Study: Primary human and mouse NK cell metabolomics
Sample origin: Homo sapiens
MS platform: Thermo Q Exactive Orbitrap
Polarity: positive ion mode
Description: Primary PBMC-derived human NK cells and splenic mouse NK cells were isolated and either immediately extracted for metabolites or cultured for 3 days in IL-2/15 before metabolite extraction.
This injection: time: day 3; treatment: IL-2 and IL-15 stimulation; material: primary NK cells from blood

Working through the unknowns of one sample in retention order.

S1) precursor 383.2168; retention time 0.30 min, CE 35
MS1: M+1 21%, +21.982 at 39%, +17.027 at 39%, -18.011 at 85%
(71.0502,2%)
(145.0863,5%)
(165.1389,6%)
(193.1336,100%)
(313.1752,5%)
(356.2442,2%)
Candidate ion formulas, none certain: C19H31N2O6+ (score 0.56, explains 93%). The first would be C19H30N2O6 as [M+H]+. Under C19H31N2O6+: fragments: 313.1752 C15H25N2O5+, 193.1336 C11H17N2O+, 165.1389 C10H17N2+, 145.0863 C7H13O3+. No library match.

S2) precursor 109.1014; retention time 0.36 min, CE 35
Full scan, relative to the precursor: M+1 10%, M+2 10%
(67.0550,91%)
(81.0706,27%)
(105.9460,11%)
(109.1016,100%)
Ion formula probably C8H13+.
Peak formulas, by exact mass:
- 67.0550 C5H7+
- 81.0706 C6H9+
- 109.1016 precursor

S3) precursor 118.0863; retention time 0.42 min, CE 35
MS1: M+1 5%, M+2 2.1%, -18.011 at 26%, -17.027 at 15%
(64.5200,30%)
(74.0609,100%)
The ion is C5H12NO2+. This scan alone may not settle the call.
Peak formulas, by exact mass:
- 74.0609 C3H8NO+
